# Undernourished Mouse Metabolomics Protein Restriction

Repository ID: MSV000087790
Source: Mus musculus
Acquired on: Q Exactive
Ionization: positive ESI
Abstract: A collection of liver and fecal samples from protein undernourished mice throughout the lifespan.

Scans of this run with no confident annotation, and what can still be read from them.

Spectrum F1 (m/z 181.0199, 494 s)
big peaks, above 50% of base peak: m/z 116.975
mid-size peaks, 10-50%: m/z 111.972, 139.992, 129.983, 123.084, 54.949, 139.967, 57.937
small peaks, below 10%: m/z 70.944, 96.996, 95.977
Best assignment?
Reads as inorganic or metal-containing ion.

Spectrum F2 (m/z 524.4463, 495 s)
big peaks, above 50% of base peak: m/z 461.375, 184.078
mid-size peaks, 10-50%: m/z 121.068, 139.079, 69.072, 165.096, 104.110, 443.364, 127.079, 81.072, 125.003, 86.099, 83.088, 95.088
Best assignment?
Ion formula probably C33H59NNaO2+. This ion alone may not settle the call. Some main peaks are unassigned, so the spectrum may be mixed.

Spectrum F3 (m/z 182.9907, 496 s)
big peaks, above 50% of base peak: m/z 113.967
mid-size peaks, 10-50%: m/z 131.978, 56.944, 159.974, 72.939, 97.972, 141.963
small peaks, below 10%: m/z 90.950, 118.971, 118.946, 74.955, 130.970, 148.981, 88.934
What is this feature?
Reads as inorganic or metal-containing ion.

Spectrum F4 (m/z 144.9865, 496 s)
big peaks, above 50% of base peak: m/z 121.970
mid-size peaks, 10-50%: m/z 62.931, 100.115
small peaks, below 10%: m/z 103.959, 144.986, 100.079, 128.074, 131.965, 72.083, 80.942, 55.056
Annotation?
Reads as inorganic or metal-containing ion.

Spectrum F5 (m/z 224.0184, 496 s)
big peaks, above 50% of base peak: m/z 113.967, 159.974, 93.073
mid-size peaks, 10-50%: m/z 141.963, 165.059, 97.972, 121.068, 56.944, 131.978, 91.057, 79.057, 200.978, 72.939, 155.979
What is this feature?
Ion formula probably C10H10NOS2+. This spectrum alone may not be enough to confirm it. Some main peaks are unassigned, so the spectrum may be mixed.

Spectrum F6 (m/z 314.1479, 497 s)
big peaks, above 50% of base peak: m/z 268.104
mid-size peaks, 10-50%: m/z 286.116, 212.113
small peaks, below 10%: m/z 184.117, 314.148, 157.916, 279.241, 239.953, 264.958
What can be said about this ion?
Neutral losses: C2H4 to 286.116, C2H6O to 268.104. No formula scored well. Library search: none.

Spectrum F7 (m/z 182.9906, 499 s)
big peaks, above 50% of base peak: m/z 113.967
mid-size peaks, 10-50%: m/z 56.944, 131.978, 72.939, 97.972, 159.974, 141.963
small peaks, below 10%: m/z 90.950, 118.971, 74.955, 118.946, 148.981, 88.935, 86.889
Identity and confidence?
Reads as inorganic or metal-containing ion.

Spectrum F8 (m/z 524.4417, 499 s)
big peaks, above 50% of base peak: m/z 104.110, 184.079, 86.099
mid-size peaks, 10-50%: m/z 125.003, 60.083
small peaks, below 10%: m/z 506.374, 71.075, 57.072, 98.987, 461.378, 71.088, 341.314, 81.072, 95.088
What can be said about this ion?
Ion formula probably C33H59NNaO2+. This ion alone may not settle the call. Some main peaks are unassigned, so the spectrum may be mixed.

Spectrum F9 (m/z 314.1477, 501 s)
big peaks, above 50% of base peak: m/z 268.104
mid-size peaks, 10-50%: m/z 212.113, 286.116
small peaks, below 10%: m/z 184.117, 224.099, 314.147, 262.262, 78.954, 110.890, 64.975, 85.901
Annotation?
Neutral losses: C2H4 to 286.116, C2H6O to 268.104. No formula scored well. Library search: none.

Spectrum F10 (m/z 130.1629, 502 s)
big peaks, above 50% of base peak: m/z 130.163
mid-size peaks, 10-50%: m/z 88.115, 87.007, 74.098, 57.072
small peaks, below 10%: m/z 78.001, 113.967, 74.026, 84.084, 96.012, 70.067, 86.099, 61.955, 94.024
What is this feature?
Neutral losses: C3H6 to 88.115. No formula scored well. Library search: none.

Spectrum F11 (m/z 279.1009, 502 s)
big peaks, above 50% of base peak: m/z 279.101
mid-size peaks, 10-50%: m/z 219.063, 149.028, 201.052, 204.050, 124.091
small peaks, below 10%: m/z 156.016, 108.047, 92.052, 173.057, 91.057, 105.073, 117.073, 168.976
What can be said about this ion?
Ion formula probably C18H15O3+. A better scan would help confirm this. Some main peaks are unassigned, so the spectrum may be mixed.

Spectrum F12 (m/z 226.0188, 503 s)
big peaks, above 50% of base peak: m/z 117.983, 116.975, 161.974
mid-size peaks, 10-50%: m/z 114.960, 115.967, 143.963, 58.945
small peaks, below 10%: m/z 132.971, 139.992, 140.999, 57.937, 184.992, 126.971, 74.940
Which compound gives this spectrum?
Reads as inorganic or metal-containing ion.

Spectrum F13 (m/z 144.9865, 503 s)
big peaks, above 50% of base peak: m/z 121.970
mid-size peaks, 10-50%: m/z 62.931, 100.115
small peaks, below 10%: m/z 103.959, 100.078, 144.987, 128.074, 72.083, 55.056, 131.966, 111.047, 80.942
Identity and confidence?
Reads as inorganic or metal-containing ion.

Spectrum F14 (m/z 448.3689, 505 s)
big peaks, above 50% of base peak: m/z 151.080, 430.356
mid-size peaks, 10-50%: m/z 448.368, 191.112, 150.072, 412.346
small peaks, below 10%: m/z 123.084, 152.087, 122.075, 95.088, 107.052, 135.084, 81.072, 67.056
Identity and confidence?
Neutral losses: H2O to 430.356, 2 H2O to 412.346. No formula scored well. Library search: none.

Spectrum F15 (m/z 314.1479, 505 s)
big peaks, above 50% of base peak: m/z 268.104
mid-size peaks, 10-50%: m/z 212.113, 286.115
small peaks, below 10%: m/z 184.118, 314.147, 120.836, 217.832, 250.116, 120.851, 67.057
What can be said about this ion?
Neutral losses: C2H4 to 286.115, C2H6O to 268.104. No formula scored well. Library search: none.

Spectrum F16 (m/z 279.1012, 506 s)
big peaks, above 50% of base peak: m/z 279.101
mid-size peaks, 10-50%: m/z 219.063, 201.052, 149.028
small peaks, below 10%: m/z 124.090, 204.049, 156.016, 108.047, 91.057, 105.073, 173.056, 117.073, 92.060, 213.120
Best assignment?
Ion formula probably C18H15O3+. A better scan would help confirm this.

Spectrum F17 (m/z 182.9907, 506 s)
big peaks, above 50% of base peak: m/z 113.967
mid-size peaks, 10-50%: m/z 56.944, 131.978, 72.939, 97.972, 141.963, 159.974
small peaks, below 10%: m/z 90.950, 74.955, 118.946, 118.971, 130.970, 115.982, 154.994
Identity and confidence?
Reads as inorganic or metal-containing ion.

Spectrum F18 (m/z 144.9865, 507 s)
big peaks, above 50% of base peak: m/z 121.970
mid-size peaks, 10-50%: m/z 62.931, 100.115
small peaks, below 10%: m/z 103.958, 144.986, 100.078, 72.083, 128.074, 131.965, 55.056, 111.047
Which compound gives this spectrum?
Reads as inorganic or metal-containing ion.

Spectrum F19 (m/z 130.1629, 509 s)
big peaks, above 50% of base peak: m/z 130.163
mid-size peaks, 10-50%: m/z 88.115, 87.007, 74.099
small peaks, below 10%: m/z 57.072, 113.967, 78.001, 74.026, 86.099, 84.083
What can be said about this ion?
Neutral losses: C3H6 to 88.115. No formula scored well. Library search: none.

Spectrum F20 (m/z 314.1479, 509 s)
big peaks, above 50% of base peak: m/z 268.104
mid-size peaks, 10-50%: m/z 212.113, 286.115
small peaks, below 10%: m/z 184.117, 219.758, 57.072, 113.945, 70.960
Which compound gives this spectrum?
Neutral losses: C2H4 to 286.115, C2H6O to 268.104. No formula scored well. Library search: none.

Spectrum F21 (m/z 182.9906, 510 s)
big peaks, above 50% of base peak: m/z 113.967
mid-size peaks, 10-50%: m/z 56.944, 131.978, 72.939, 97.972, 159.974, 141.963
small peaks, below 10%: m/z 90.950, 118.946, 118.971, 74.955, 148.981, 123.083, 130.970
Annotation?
Reads as inorganic or metal-containing ion.

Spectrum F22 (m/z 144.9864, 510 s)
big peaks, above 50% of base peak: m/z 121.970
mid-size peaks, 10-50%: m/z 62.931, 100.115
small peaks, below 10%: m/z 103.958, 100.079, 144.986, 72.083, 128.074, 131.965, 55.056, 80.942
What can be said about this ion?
Reads as inorganic or metal-containing ion.

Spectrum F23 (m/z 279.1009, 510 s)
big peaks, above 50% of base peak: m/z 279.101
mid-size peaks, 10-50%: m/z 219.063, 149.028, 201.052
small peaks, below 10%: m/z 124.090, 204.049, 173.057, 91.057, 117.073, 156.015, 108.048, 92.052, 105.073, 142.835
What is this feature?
Ion formula probably C18H15O3+. A better scan would help confirm this.

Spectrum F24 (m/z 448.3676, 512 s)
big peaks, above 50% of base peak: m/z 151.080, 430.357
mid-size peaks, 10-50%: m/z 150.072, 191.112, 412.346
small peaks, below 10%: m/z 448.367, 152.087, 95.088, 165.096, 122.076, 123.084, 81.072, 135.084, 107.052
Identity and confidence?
Neutral losses: H2O to 430.357, 2 H2O to 412.346. No formula scored well. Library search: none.

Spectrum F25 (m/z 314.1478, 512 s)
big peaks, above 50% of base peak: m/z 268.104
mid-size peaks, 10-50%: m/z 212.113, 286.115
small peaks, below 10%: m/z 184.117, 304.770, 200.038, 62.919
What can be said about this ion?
Neutral losses: C2H4 to 286.115, C2H6O to 268.104. No formula scored well. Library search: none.

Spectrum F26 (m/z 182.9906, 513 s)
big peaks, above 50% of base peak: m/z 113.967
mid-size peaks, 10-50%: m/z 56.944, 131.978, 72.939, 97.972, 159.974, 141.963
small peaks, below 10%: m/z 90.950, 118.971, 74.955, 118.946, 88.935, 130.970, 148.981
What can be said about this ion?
Reads as inorganic or metal-containing ion.

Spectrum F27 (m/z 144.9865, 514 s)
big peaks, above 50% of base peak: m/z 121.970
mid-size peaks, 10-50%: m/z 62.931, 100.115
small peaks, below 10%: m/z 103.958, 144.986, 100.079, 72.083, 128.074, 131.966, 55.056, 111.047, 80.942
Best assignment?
Reads as inorganic or metal-containing ion.

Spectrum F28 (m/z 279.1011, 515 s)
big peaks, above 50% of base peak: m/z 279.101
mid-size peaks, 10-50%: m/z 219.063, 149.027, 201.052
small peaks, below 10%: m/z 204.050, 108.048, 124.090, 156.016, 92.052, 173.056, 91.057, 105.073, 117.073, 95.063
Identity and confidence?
Ion formula probably C18H15O3+. A better scan would help confirm this.

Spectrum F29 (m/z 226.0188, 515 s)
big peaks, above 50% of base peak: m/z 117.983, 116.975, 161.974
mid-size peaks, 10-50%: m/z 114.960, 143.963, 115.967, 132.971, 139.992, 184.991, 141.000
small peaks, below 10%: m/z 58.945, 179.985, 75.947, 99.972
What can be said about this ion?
Reads as inorganic or metal-containing ion.
